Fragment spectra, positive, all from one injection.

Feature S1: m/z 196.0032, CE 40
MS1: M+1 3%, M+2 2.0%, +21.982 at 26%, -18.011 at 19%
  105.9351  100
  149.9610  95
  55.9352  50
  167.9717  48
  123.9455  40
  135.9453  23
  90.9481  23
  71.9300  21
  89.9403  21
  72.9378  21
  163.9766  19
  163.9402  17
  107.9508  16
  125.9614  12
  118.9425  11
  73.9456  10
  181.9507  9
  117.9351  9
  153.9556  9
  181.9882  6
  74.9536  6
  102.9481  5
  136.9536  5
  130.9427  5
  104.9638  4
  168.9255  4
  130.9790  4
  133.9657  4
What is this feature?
Reads as inorganic or metal-containing ion. RT 264 s.

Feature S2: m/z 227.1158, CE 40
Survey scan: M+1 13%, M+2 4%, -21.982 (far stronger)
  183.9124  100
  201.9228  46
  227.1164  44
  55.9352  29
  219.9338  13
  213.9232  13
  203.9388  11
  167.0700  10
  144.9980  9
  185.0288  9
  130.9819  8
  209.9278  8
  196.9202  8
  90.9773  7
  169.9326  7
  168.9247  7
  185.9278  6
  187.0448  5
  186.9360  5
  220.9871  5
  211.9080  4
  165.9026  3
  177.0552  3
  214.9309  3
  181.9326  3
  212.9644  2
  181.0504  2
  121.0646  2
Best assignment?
The ion is C12H16N2NaO+. Another ion of the same compound would help confirm this. Some main peaks are unassigned, so the spectrum may be mixed. RT 265 s.

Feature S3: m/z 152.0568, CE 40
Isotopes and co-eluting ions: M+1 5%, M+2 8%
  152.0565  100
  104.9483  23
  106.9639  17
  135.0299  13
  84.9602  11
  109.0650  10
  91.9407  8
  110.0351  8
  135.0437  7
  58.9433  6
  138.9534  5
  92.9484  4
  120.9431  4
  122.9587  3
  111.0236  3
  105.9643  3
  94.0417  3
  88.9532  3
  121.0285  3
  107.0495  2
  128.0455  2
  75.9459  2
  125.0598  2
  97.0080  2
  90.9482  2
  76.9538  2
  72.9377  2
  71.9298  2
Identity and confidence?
Neutral losses: NH3 to 135.0299. Fragments: 135.0299 C5H3N4O+, 110.0351 C4H4N3O+. The ion is C5H6N5O+. RT 266 s.

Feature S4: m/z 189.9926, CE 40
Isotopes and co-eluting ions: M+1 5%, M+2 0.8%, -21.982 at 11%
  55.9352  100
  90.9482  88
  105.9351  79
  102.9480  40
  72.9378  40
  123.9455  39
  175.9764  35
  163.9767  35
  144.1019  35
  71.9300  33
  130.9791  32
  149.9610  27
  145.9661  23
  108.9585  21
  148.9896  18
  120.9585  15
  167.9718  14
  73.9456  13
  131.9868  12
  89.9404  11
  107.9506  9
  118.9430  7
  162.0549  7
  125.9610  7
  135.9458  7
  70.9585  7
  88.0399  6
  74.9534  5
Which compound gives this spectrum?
Reads as inorganic or metal-containing ion. RT 265 s.

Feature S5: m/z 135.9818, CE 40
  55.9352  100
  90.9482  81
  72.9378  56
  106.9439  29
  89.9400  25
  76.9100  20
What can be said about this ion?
Reads as inorganic or metal-containing ion. The spectrum may be mixed. RT 266 s.

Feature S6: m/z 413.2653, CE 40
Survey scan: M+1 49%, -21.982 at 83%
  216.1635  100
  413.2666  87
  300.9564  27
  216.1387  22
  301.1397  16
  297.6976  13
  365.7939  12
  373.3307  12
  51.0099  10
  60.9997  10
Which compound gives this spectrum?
Tentative composition C24H38NaO4+. This scan alone may not settle the call. Some main peaks are unassigned, so the spectrum may be mixed. RT 263 s.

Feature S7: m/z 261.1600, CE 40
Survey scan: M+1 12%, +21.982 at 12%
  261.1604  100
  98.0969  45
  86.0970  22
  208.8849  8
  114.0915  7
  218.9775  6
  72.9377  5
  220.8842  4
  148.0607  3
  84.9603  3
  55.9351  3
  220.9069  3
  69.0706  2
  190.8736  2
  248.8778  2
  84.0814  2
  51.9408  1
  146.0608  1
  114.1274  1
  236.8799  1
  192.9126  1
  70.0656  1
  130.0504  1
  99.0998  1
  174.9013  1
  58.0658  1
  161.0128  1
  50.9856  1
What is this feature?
Tentative formulas, best first: C15H21N2O2+ (46% of fragment height). The first would be C15H20N2O2 as [M+H]+. Under C15H21N2O2+: main product ions: 98.0969 C6H12N+, 86.0970 C5H12N+. RT 266 s.

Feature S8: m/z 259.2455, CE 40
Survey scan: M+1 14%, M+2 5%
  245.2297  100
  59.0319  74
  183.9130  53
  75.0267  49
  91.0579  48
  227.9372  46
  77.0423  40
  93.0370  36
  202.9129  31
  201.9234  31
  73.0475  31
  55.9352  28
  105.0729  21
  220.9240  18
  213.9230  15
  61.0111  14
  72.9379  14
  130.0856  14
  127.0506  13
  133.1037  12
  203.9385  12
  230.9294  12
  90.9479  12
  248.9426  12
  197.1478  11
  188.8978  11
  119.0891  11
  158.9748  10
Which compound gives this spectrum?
Unassigned. RT 264 s.

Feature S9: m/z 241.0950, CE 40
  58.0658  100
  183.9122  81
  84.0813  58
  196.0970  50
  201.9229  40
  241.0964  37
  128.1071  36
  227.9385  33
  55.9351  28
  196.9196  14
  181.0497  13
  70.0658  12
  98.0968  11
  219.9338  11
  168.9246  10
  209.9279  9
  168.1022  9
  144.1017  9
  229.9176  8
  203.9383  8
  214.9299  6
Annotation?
By mass alone: 128.1071 C7H14NO+, 98.0968 C6H12N+, 84.0813 C5H10N+, 70.0658 C4H8N+, 58.0658 C3H8N+. Commonly read as 84.0813 (lysine or pipecolate immonium), though other structures fit. The spectrum may be mixed. RT 264 s.

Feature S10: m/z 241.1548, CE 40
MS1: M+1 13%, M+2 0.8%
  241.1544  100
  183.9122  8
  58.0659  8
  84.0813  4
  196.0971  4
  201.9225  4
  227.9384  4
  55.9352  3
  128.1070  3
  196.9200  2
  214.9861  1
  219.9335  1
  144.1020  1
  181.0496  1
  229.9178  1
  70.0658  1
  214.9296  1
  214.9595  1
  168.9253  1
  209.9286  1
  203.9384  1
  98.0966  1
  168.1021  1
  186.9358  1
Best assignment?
Neutral losses: C2H7N to 196.0971. Peaks explained: 196.0971 C10H14NO3+, 84.0813 C5H10N+, 58.0659 C3H8N+. Tentative composition C12H21N2O3+. RT 264 s.

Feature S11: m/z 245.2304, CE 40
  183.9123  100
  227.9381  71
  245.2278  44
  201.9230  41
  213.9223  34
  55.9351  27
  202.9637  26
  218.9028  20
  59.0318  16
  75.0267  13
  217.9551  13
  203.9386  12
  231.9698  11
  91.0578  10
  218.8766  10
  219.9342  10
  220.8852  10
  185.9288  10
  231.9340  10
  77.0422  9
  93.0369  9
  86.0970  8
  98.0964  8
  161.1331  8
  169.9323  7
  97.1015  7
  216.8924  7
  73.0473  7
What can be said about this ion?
No annotation. The spectrum may be mixed. RT 265 s.

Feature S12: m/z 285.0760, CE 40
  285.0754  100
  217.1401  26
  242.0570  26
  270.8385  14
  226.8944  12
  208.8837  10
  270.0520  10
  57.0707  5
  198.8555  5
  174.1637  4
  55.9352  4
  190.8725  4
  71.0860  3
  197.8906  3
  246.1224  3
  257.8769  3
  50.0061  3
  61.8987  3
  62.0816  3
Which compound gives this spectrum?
Tentative composition C16H13O5+. The spectrum may be mixed. RT 265 s.

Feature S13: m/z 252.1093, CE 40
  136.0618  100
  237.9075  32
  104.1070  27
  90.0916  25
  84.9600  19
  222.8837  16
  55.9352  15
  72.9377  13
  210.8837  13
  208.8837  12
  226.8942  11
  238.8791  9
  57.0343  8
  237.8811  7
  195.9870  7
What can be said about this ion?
The ion is C10H14N5O3+. This scan alone may not settle the call. The spectrum may be mixed. RT 263 s.

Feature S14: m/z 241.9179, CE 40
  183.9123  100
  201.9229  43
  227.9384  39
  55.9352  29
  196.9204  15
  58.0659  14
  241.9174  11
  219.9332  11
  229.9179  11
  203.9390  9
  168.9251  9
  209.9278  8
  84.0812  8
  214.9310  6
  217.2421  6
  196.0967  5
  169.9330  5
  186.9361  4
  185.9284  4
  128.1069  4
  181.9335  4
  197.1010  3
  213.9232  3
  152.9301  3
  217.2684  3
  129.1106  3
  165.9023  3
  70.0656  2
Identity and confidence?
Probably not a sample metabolite as such: iron adduct ion, FeC3H6O7S+. The spectrum may be mixed. RT 265 s.

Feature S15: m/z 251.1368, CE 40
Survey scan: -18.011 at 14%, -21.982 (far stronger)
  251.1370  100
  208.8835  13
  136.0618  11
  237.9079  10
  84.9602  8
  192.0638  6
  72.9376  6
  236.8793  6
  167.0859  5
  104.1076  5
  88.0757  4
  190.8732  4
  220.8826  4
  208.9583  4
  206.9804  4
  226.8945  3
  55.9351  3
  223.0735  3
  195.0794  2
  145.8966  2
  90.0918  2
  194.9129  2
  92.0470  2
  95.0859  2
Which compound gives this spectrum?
Neutral losses: C3H9N to 192.0638. The ion is C11H20N2NaO3+. Another ion of the same compound would help confirm this. RT 266 s.

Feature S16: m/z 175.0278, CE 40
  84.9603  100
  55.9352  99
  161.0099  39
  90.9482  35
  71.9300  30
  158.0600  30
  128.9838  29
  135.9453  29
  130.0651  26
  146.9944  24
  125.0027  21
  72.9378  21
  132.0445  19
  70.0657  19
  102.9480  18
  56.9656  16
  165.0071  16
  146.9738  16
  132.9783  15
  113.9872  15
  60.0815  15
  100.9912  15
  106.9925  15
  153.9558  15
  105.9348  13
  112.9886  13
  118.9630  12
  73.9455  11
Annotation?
Reads as inorganic or metal-containing ion. The spectrum may be mixed. RT 263 s.

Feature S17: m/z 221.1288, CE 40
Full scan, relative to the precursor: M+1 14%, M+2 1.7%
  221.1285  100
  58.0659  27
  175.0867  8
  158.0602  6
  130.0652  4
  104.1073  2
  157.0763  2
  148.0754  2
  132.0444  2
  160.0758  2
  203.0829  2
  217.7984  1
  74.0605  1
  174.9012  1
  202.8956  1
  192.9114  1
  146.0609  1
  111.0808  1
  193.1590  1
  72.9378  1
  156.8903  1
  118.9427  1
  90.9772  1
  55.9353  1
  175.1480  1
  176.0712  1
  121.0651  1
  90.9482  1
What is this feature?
Neutral losses: C2H6O to 175.0867, C3H9NO2 to 130.0652. Fragments: 175.0867 C10H11N2O+, 158.0602 C10H8NO+, 157.0763 C10H9N2+, 148.0754 C9H10NO+, 130.0652 C9H8N+, 58.0659 C3H8N+. Ion C12H17N2O2+, likely [M+H]+ of C12H16N2O2; structure open. RT 265 s.
Structure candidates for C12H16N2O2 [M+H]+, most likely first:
O=c1cccc2n1CC1CC2CN(CO)C1 0.46
C[N+]1([O-])CC2CC(C1)c1cccc(=O)n1C2 0.03
none of these 0.51

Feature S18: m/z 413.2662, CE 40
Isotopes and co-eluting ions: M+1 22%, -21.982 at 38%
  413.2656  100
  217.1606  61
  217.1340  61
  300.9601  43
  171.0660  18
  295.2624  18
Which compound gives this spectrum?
Tentative composition C24H38NaO4+. RT 264 s.

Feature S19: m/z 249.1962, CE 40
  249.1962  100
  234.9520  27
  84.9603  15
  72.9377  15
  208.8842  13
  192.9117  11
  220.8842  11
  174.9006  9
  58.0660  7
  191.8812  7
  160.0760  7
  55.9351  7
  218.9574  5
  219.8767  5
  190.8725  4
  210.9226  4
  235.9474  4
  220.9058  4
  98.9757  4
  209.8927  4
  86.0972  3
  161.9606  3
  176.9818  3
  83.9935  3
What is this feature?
Reads as inorganic or metal-containing ion. The spectrum may be mixed. RT 265 s.

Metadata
Organism: Triticum aestivum
Acquired on: Thermo Q Exactive HF-X Orbitrap
Run details: material: grain; method: positive polarity, C18; strain: Zhoumai 22; extract: 80% methanol; sample source: wheat grains; cultivar: ZM22
Study: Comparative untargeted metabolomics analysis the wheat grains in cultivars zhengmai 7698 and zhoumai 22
